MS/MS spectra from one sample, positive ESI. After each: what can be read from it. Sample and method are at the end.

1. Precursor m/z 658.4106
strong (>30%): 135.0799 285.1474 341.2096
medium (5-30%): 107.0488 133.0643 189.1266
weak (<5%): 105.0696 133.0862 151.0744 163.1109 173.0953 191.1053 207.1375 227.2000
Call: Likely formula C41H52O6 ([M+NH4]+, ion C41H56NO6+). Confidence 0.87. Retention 28.4 min.
Annotated peaks: 341.2096 C22H29O3+ | 285.1474 C18H21O3+ | 189.1266 C13H17O+ | 135.0799 C9H11O+ | 133.0643 C9H9O+ | 107.0488 C7H7O+
Chance of each structure for C41H52O6 [M+NH4]+: CC(C)(C)c1ccc(OCC(O)COc2ccc(C(C)(C)c3ccc(OCC(O)COc4ccc(C(C)(C)C)cc4)cc3)cc2)cc1 (in silico) 0.22 | other 0.78

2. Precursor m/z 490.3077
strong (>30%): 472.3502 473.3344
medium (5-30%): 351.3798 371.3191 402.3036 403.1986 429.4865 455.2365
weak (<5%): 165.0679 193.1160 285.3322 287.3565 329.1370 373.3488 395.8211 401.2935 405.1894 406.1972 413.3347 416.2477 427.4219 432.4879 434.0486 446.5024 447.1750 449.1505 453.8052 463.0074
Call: Tentative composition C28H45NO4P+. Another ion of the same compound would help confirm this. Much of the strong signal is not assigned to this ion. Retention 29.0 min.

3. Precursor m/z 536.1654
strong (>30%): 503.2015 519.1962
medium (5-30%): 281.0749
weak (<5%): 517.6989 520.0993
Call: Likely siloxane background ion. A better scan would help confirm this. Confidence 0.93. Retention 29.2 min.

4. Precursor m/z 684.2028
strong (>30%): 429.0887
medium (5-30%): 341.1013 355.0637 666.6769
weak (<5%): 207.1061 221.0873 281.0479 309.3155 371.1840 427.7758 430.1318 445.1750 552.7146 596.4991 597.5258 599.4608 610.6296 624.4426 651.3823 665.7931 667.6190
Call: Likely siloxane background ion. A better scan would help confirm this. Confidence 0.93. Retention 28.7 min.

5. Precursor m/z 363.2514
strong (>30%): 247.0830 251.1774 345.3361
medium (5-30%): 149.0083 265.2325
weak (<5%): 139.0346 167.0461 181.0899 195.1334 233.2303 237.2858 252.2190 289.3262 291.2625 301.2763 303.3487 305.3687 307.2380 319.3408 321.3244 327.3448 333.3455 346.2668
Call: Likely Bis(2-ethylhexyl), CCCCC(CC)COC(=O)C=CC(=O)OCC(CC)CCCC (C20H36O4, [M+Na]+). A better scan would help confirm this. Confidence 0.71. Retention 28.3 min.
Chance of each structure for C20H36O4 [M+Na]+: Bis(2-ethylhexyl), CCCCC(CC)COC(=O)C=CC(=O)OCC(CC)CCCC 0.71 | 2-Butenedioic acid (2Z)-, dioctyl ester, CCCCCCCCOC(=O)C=CC(=O)OCCCCCCCC 0.06 | bis(6-methylheptyl) (Z)-but-2-enedioate, CC(C)CCCCCOC(=O)C=CC(=O)OCCCCCC(C)C 0.03 | other 0.20

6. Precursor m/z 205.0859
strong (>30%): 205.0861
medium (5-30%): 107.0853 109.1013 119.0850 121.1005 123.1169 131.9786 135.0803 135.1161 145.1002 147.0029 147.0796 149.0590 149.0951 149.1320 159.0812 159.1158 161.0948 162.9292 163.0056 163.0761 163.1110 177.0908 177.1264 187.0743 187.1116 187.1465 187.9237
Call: Ion formula C12H13O3+; adduct and structure open. Retention 29.2 min.

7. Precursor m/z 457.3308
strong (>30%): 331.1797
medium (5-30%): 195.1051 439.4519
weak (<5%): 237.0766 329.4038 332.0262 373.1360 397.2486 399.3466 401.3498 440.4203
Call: Tentative composition C29H45O4+. A better scan would help confirm this. Much of the strong signal is not assigned to this ion. Retention 29.2 min.

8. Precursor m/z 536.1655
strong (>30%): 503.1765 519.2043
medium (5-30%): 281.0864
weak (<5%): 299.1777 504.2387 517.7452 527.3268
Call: Likely siloxane background ion. A better scan would help confirm this. Confidence 0.93. Retention 28.3 min.

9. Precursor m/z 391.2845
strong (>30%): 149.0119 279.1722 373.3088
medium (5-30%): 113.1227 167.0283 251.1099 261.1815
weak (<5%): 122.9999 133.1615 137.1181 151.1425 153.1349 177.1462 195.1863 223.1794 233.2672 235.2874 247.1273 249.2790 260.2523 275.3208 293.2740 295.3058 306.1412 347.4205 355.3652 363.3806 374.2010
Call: Tentative composition C24H39O4+. Much of the strong signal is not assigned to this ion. Retention 28.4 min.

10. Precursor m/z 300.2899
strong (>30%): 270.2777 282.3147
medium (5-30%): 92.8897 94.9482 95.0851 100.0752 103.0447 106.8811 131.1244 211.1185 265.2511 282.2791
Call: Losses from the precursor: H2O to 282.2791, CH2O to 270.2777, H2O + NH3 to 265.2511. Fragments with one fitting formula: 95.0851 C7H11+. Retention 28.3 min.

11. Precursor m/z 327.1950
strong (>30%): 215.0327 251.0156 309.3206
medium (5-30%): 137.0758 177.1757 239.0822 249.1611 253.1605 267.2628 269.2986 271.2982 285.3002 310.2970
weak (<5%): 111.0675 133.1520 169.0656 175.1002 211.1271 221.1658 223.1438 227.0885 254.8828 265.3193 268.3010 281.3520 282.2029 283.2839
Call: Ion formula C21H27O3+; adduct and structure open. A better scan would help confirm this. Retention 28.5 min.

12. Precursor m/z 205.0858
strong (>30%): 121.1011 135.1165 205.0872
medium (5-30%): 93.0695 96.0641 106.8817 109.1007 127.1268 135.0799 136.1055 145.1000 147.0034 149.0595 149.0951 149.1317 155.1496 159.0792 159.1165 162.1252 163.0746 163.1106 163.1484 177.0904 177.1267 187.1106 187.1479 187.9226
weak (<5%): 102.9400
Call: Ion formula C12H13O3+; adduct and structure open. A better scan would help confirm this. Retention 28.1 min.

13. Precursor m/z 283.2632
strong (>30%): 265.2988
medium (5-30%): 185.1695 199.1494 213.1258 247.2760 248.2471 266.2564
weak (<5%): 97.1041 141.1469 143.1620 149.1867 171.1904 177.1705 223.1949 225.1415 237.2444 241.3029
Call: Tentative composition C18H35O2+. A better scan would help confirm this. Much of the strong signal is not assigned to this ion. Retention 28.2 min.

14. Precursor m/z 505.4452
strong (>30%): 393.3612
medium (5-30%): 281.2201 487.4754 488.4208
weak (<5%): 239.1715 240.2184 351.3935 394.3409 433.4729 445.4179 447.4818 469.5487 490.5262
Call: Ranked ion formulas (unconfirmed): C30H57N4O2+ (score 0.69, explains 61%). Top candidate: [M+H]+ of C30H56N4O2. Under C30H57N4O2+: fragment formulas: 488.4208 C30H54N3O2+, 281.2201 C16H29N2O2+. Retention 28.6 min.

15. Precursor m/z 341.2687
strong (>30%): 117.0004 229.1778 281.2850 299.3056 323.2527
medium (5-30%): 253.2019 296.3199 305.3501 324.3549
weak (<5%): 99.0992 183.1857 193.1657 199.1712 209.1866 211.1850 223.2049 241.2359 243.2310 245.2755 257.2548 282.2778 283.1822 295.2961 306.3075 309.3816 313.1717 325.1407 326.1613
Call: Tentative composition C20H37O4+. Another ion of the same compound would help confirm this. Much of the strong signal is not assigned to this ion. Retention 28.1 min.

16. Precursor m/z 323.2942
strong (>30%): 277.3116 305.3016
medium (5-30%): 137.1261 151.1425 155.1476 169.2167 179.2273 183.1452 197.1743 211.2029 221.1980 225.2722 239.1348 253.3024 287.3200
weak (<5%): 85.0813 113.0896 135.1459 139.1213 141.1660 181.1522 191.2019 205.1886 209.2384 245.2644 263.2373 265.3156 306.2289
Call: Ion formula C21H39O2+; adduct and structure open. A better scan would help confirm this. Much of the strong signal is not assigned to this ion. Retention 28.5 min.

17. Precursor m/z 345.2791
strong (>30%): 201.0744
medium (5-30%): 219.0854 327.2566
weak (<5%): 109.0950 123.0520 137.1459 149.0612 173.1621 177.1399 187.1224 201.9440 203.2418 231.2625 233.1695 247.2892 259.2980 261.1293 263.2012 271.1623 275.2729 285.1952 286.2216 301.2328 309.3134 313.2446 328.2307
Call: Tentative composition C23H37O2+. A better scan would help confirm this. Much of the strong signal is not assigned to this ion. Retention 28.7 min.

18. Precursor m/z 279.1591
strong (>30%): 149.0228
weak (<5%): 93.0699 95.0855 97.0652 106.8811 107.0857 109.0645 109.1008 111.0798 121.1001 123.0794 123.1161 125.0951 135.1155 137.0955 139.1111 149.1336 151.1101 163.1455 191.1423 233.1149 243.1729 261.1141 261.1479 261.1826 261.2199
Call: [M+H]+ of C16H22O4; a weak lead is Dibutyl phthalate, CCCCOC(=O)c1ccccc1C(=O)OCCCC or something close to it. Confidence 0.51. Retention 28.6 min.
Annotated peaks: 149.0228 C8H5O3+
Chance of each structure for C16H22O4 [M+H]+: Dibutyl phthalate, CCCCOC(=O)c1ccccc1C(=O)OCCCC 0.51 | Diisobutyl phthalate, CC(C)COC(=O)c1ccccc1C(=O)OCC(C)C 0.07 | MEHP, CCCCC(CC)COC(=O)c1ccccc1C(=O)O 0.05 | other 0.37

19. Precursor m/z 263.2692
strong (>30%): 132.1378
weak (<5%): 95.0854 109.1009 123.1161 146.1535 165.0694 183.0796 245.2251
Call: Tentative composition C14H35N2O2+. Confidence 0.74. Retention 28.8 min.
Annotated peaks: 132.1378 C7H18NO+

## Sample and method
Source: Homo sapiens
Acquired on: LTQ Orbitrap Velos
Method: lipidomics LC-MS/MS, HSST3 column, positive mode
Material: primary lung fibroblasts
Time: 12 h
Treatment: mock infection (control)
Dataset: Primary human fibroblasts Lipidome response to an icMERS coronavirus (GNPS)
